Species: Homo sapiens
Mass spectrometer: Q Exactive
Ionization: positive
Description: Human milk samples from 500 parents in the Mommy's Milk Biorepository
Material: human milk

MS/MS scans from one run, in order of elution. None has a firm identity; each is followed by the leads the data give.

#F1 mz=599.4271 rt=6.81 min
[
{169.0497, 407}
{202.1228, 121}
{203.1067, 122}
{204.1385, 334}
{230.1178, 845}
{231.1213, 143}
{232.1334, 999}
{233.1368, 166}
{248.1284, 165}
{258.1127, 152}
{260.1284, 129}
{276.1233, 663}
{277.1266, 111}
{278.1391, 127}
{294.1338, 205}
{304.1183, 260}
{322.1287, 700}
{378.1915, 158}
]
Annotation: Tentative composition C32H59N2O8+. This ion alone may not settle the call. Estimated probability 0.52.
Peak assignments: 169.0497 = C8H9O4+; 202.1228 = C13H16NO+; 203.1067 = C13H15O2+; 204.1385 = C13H18NO+; 230.1178 = C14H16NO2+; 232.1334 = C14H18NO2+; 248.1284 = C14H18NO3+; 258.1127 = C15H16NO3+; 260.1284 = C15H18NO3+; 276.1233 = C15H18NO4+; 278.1391 = C15H20NO4+; 294.1338 = C15H20NO5+; 304.1183 = C16H18NO5+; 322.1287 = C16H20NO6+

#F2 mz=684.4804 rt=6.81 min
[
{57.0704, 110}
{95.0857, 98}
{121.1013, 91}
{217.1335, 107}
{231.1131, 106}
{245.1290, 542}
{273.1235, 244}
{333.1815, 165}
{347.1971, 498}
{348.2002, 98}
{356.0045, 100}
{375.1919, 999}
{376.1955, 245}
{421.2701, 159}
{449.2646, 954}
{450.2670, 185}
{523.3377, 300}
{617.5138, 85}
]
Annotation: Small ions: 121.1013 C9H13+, 95.0857 C7H11+, 57.0704 C4H9+.

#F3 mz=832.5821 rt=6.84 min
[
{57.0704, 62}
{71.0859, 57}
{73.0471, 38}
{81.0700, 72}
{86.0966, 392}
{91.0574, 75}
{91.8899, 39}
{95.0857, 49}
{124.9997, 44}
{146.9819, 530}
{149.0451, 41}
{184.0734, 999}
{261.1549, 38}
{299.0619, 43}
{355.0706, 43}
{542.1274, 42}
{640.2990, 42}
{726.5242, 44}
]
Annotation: Tentative composition C46H84NNaO8P+. Estimated probability 0.81.
Peak assignments: 57.0704 = C4H9+; 71.0859 = C5H11+; 81.0700 = C6H9+; 86.0966 = C5H12N+; 95.0857 = C7H11+; 146.9819 = C2H5NaO4P+; 149.0451 = C5H9O5+; 726.5242 = C44H73NO5P+

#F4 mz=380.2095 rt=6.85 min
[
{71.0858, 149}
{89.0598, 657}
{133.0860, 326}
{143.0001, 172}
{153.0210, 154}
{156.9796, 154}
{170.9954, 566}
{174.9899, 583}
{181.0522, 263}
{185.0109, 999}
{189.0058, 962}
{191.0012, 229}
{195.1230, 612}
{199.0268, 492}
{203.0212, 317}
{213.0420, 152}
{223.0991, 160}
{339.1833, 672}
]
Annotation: Reads as metal adduct ion. A better scan would help confirm this. Estimated probability 0.85.

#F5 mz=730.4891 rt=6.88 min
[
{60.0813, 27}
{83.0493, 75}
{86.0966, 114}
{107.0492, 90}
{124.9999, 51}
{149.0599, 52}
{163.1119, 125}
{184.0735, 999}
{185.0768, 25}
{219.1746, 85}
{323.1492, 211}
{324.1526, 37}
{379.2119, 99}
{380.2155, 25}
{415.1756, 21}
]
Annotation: Small ions: 163.1119 C11H15O+, 107.0492 C7H7O+, 86.0966 C5H12N+, 83.0493 C5H7O+.

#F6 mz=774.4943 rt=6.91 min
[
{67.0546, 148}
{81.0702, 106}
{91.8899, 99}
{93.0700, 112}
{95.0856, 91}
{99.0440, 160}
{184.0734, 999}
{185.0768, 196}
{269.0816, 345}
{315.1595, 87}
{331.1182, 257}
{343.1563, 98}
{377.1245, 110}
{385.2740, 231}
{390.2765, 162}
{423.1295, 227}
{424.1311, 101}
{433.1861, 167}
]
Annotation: Small ions: 99.0440 C5H7O2+, 95.0856 C7H11+, 93.0700 C7H9+, 81.0702 C6H9+, 67.0546 C5H7+.

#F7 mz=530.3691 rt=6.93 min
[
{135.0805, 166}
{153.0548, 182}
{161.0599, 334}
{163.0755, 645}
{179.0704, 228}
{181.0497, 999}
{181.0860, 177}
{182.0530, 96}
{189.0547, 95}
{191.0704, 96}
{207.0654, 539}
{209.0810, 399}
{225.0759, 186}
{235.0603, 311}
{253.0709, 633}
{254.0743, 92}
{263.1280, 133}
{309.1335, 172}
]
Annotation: C28H52NO8+; most likely C28H48O8 as [M+NH4]+. No structure assigned. Estimated probability 0.87.
Peak assignments: 135.0805 = C9H11O+; 153.0548 = C8H9O3+; 161.0599 = C10H9O2+; 163.0755 = C10H11O2+; 179.0704 = C10H11O3+; 181.0497 = C9H9O4+; 181.0860 = C10H13O3+; 189.0547 = C11H9O3+; 191.0704 = C11H11O3+; 207.0654 = C11H11O4+; 209.0810 = C11H13O4+; 225.0759 = C11H13O5+; 235.0603 = C12H11O5+; 253.0709 = C12H13O6+; 263.1280 = C15H19O4+

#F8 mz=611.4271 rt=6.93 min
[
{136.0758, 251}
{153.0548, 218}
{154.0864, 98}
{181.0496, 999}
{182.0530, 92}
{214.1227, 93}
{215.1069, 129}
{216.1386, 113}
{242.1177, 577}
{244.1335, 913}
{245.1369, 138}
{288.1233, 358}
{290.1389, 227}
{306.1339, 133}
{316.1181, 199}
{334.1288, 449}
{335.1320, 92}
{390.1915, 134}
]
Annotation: Small ions: 154.0864 C8H12NO2+, 153.0548 C8H9O3+, 136.0758 C8H10NO+.

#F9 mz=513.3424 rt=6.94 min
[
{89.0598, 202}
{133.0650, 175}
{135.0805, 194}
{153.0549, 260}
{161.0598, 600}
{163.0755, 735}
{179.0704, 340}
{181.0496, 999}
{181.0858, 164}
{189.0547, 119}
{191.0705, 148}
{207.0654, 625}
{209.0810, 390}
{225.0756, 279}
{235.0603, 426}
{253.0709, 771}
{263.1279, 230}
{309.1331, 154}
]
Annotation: C28H49O8+; most likely C28H48O8 as [M+H]+. No structure assigned. Estimated probability 0.85.
Peak assignments: 133.0650 = C9H9O+; 135.0805 = C9H11O+; 153.0549 = C8H9O3+; 161.0598 = C10H9O2+; 163.0755 = C10H11O2+; 179.0704 = C10H11O3+; 181.0496 = C9H9O4+; 181.0858 = C10H13O3+; 189.0547 = C11H9O3+; 191.0705 = C11H11O3+; 207.0654 = C11H11O4+; 209.0810 = C11H13O4+; 225.0756 = C11H13O5+; 235.0603 = C12H11O5+; 253.0709 = C12H13O6+; 263.1279 = C15H19O4+

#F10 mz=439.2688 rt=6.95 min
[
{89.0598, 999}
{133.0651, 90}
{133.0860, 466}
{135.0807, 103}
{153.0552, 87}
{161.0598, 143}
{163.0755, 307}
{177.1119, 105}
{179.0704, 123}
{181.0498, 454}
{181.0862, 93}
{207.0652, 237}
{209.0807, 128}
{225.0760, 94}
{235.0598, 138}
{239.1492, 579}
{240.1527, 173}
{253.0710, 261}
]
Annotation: Ranked ion formulas (unconfirmed): C24H39O7+ (92% of fragment height). Assuming C24H39O7+: fragment formulas: 253.0710 C12H13O6+, 239.1492 C10H23O6+, 235.0598 C12H11O5+, 225.0760 C11H13O5+, 209.0807 C11H13O4+, 207.0652 C11H11O4+, 181.0862 C10H13O3+, 181.0498 C9H9O4+, 179.0704 C10H11O3+, 163.0755 C10H11O2+, 161.0598 C10H9O2+, 153.0552 C8H9O3+, 135.0807 C9H11O+, 133.0651 C9H9O+.

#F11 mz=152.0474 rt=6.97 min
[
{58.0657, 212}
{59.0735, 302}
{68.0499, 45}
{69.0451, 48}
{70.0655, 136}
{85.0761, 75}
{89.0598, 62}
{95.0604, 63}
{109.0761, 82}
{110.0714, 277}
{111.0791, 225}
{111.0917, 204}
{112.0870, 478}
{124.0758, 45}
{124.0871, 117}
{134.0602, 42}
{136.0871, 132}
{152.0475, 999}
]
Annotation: Tentative composition C6H11KNO+. This ion alone may not settle the call.

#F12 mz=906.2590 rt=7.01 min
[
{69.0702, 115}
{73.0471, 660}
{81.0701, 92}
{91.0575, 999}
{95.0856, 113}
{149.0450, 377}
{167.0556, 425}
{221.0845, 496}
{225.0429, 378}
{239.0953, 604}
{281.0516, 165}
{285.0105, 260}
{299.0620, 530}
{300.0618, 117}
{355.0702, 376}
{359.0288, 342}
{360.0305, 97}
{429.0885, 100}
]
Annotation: Small ions: 149.0450 C5H9O5+, 95.0856 C7H11+, 81.0701 C6H9+, 69.0702 C5H9+.

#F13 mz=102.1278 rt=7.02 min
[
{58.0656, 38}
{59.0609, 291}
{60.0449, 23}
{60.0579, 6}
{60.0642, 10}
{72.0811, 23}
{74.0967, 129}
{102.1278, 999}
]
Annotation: Ion formula C6H16N+; adduct and structure open. May be an in-source fragment.

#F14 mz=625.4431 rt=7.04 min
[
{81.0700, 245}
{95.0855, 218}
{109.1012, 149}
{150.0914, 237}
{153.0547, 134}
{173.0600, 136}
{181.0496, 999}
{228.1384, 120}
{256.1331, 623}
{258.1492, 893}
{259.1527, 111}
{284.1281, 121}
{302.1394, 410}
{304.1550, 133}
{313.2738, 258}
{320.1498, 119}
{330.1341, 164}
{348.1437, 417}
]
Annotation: Tentative composition C34H61N2O8+. The call may need more than this one scan. Estimated probability 0.52.
Peak assignments: 81.0700 = C6H9+; 95.0855 = C7H11+; 109.1012 = C8H13+; 150.0914 = C9H12NO+; 153.0547 = C8H9O3+; 173.0600 = C11H9O2+; 181.0496 = C9H9O4+; 228.1384 = C15H18NO+; 256.1331 = C16H18NO2+; 258.1492 = C16H20NO2+; 284.1281 = C17H18NO3+; 302.1394 = C17H20NO4+; 304.1550 = C17H22NO4+; 313.2738 = C19H37O3+; 320.1498 = C17H22NO5+; 330.1341 = C18H20NO5+

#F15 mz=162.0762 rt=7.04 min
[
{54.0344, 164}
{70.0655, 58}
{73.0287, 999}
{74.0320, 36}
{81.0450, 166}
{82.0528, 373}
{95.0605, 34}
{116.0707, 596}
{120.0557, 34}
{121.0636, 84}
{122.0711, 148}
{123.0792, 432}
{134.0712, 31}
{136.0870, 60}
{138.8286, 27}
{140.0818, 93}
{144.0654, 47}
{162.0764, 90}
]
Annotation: Ion formula C6H12NO4+; adduct and structure open. A better scan would help confirm this. Estimated probability 0.98.
Peak assignments: 54.0344 = C3H4N+; 70.0655 = C4H8N+ (C2H4O4 lost); 73.0287 = C3H5O2+ (C3H7NO2 lost); 116.0707 = C5H10NO2+ (CH2O2 lost); 144.0654 = C6H10NO3+ (H2O lost); 162.0764 = C6H12NO4+ (precursor)

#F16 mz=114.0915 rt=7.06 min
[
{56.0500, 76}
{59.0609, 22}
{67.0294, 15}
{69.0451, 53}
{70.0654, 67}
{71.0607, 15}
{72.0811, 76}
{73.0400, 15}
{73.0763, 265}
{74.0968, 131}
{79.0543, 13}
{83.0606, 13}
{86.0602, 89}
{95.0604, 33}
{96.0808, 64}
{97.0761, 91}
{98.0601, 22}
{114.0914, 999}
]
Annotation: C6H12NO+; most likely C6H11NO as [M+H]+. No structure assigned. Estimated probability 0.80.
Peak assignments: 56.0500 = C3H6N+ (C3H6O lost); 70.0654 = C4H8N+ (C2H4O lost); 72.0811 = C4H10N+ (C2H2O lost); 79.0543 = C6H7+ (H2O + NH3 lost); 86.0602 = C4H8NO+ (C2H4 lost); 96.0808 = C6H10N+ (H2O lost); 98.0601 = C5H8NO+ (CH4 lost); 114.0914 = C6H12NO+ (precursor)
Structure candidates for C6H11NO [M+H]+, most likely first: Caprolactam, OC1=NCCCCC1, p=23%; 4-(ethylamino)but-3-en-2-one, CCNC=CC(C)=O, p=11%; 4-iminohexan-2-one, CCC(=N)CC(C)=O, p=8%; not listed, p=58%

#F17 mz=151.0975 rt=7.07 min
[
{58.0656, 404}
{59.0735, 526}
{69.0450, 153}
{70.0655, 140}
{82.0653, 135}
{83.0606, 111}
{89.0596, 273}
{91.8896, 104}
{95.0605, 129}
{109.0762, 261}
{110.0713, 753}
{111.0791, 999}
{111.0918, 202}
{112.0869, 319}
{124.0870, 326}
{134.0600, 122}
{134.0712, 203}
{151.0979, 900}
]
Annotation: Tentative composition C7H11N4+. A better scan would help confirm this. Estimated probability 0.70.
Peak assignments: 58.0656 = C3H8N+ (C4H3N3 lost); 69.0450 = C3H5N2+ (C4H6N2 lost); 70.0655 = C4H8N+ (C3H3N3 lost); 82.0653 = C5H8N+ (C2H3N3 lost); 83.0606 = C4H7N2+ (C3H4N2 lost); 95.0605 = C5H7N2+ (C2H4N2 lost); 109.0762 = C6H9N2+ (CH2N2 lost); 110.0713 = C5H8N3+ (C2H3N lost); 111.0918 = C6H11N2+ (CN2 lost); 112.0869 = C5H10N3+ (C2HN lost); 124.0870 = C6H10N3+ (HCN lost); 134.0712 = C7H8N3+ (NH3 lost); 151.0979 = C7H11N4+ (precursor)

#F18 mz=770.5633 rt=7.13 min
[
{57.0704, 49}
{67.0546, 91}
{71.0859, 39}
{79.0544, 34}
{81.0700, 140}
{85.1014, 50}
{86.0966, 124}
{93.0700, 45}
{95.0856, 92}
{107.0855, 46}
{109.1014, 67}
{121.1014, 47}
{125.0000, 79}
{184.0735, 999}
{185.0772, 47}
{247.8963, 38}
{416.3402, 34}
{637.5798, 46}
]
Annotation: Small ions: 109.1014 C8H13+, 95.0856 C7H11+, 86.0966 C5H12N+, 85.1014 C6H13+, 81.0700 C6H9+, 67.0546 C5H7+.

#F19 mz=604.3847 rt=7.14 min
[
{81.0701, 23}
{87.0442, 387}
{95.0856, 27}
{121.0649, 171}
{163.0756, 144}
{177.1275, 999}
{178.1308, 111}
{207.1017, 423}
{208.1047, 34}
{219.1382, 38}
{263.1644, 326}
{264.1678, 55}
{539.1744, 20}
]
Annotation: [M+NH4]+ of C34H50O8, probably Cc1cc(CCC(=O)OCCOCCOCCOC(=O)CCc2cc(C)c(O)c(C(C)(C)C)c2)cc(C(C)(C)C)c1O. Estimated probability 0.85.
Peak assignments: 87.0442 = C4H7O2+; 121.0649 = C8H9O+; 163.0756 = C10H11O2+; 177.1275 = C12H17O+; 207.1017 = C12H15O3+; 263.1644 = C16H23O3+
Structure candidates for C34H50O8 [M+NH4]+, most likely first: Cc1cc(CCC(=O)OCCOCCOCCOC(=O)CCc2cc(C)c(O)c(C(C)(C)C)c2)cc(C(C)(C)C)c1O, p=85%; not listed, p=15%

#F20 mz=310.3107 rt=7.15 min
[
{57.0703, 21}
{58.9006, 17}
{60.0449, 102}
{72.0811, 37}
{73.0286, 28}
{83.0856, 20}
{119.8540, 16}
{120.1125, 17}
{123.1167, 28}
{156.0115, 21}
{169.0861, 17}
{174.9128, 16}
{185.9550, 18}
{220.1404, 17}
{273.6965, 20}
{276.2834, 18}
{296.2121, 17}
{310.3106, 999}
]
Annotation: C20H40NO+; most likely C20H39NO as [M+H]+. No structure assigned.

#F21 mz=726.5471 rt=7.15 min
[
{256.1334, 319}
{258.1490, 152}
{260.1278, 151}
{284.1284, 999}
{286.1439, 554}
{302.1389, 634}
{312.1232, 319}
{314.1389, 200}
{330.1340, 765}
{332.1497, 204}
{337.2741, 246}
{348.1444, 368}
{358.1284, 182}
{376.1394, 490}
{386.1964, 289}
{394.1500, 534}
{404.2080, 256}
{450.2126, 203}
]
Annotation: Unknown.

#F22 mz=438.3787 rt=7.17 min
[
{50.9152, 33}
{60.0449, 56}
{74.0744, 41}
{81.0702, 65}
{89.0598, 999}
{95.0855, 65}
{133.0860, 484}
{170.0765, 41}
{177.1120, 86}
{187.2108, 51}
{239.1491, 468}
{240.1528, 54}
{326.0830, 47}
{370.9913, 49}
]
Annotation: C23H52NO6+; most likely C23H48O6 as [M+NH4]+. No structure assigned. Class: Organooxygen compounds. Estimated probability 0.88.
Peak assignments: 81.0702 = C6H9+; 95.0855 = C7H11+; 239.1491 = C10H23O6+
Structure candidates for C23H48O6 [M+NH4]+, most likely first: 2-[2-[2-[2-(2-tridecoxyethoxy)ethoxy]ethoxy]ethoxy]ethanol, CCCCCCCCCCCCCOCCOCCOCCOCCOCCO, p=13%; CCCCCCCCCCCC(C)OCCOCCOCCOCCOCCO (in silico), p=8%; CCCCCCCC(CCCCC)OCCOCCOCCOCCOCCO, p=3%; not listed, p=76%

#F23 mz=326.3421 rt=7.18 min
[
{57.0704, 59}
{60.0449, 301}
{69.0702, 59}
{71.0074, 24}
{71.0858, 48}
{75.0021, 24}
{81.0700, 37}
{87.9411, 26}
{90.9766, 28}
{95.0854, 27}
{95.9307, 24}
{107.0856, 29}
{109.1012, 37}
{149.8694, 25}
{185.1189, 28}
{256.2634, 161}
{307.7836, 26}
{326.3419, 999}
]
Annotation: [M+H]+ of C21H43NO; probably amylamine-C16:0, CCCCCCCCCCCCCCCC(=O)NCCCCC or a near isomer. Estimated probability 0.77.
Peak assignments: 57.0704 = C4H9+; 60.0449 = C2H6NO+; 69.0702 = C5H9+; 71.0858 = C5H11+; 81.0700 = C6H9+; 95.0854 = C7H11+; 107.0856 = C8H11+; 109.1012 = C8H13+; 256.2634 = C16H34NO+ (C5H10 lost); 326.3419 = C21H44NO+ (precursor)

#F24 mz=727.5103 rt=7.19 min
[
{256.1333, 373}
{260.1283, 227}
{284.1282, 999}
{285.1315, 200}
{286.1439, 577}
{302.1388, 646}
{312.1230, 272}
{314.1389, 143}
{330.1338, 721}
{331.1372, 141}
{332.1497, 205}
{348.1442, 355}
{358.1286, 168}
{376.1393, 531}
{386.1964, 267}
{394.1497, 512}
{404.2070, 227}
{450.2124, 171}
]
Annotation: Ranked ion formulas (unconfirmed): C39H71N2O10+ (85% of fragment height). Assuming C39H71N2O10+: fragments: 394.1497 C19H24NO8+, 386.1964 C22H28NO5+, 376.1393 C19H22NO7+, 358.1286 C19H20NO6+, 348.1442 C18H22NO6+, 332.1497 C18H22NO5+, 330.1338 C18H20NO5+, 314.1389 C18H20NO4+, 312.1230 C18H18NO4+, 302.1388 C17H20NO4+, 286.1439 C17H20NO3+, 284.1282 C17H18NO3+, 260.1283 C15H18NO3+, 256.1333 C16H18NO2+.

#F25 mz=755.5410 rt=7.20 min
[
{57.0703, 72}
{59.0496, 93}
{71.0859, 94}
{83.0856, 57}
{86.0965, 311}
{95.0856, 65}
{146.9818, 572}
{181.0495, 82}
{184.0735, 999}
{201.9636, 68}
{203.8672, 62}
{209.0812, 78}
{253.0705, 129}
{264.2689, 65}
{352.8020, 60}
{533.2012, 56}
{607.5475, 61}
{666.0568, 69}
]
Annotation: Small ions: 95.0856 C7H11+, 86.0965 C5H12N+, 83.0856 C6H11+, 71.0859 C5H11+, 59.0496 C3H7O+, 57.0703 C4H9+.
